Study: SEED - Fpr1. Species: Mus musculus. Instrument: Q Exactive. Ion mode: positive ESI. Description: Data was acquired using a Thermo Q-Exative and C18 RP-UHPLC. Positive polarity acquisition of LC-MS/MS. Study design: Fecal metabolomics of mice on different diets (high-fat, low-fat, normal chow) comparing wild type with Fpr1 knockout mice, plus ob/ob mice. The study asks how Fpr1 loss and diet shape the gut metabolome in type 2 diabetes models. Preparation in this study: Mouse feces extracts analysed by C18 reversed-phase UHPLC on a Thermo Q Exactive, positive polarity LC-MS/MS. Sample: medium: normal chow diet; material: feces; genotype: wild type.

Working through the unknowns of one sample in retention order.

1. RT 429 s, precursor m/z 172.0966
mz=87.0441 intensity=100 ion=C4H7O2+ loss of C4H7NO;
mz=89.0709 intensity=24;
mz=172.0968 intensity=22 ion=C8H14NO3+ precursor;
mz=72.0446 intensity=22 ion=C3H6NO+ loss of C5H8O2;
mz=149.9405 intensity=12;
mz=88.9527 intensity=8;
mz=150.0141 intensity=8;
mz=148.9767 intensity=7;
mz=131.9300 intensity=7;
mz=90.9032 intensity=5
Identity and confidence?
Ion formula probably C8H14NO3+. (p = 0.72)

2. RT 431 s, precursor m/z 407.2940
mz=407.2935 intensity=100 ion=C28H39O2+ precursor;
mz=123.0804 intensity=44 ion=C8H11O+;
mz=111.0805 intensity=19 ion=C7H11O+;
mz=203.1434 intensity=17 ion=C14H19O+;
mz=159.1163 intensity=14 ion=C12H15+;
mz=90.9766 intensity=14;
mz=189.1270 intensity=11 ion=C13H17O+;
mz=119.0853 intensity=10 ion=C9H11+;
mz=161.1319 intensity=10 ion=C12H17+;
mz=185.1324 intensity=9 ion=C14H17+
Which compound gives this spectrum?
Ion formula probably C28H39O2+. (p = 0.87)

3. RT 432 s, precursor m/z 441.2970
mz=441.2970 intensity=100 ion=C26H42NaO4+ precursor;
mz=90.9767 intensity=14;
mz=95.0855 intensity=11 ion=C7H11+;
mz=109.1010 intensity=7 ion=C8H13+;
mz=161.1328 intensity=7 ion=C12H17+;
mz=121.1010 intensity=6 ion=C9H13+;
mz=175.1480 intensity=5 ion=C13H19+;
mz=203.1788 intensity=5 ion=C15H23+;
mz=149.1326 intensity=5 ion=C11H17+;
mz=135.1166 intensity=5 ion=C10H15+
What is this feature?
Likely formula C26H42O4 ([M+Na]+, ion C26H42NaO4+). (p = 0.72).
Structure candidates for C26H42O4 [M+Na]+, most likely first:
  Maxacalcitol, C=C1C(=CC=C2CCCC3(C)C2CCC3C(C)OCCC(C)(C)O)CC(O)CC1O 35%
  CC(=O)OC1CCC2(C)C(CCC3C2CCC2(C)C(C(C)CCC(=O)O)CCC32)C1 6%
  none of these 59%
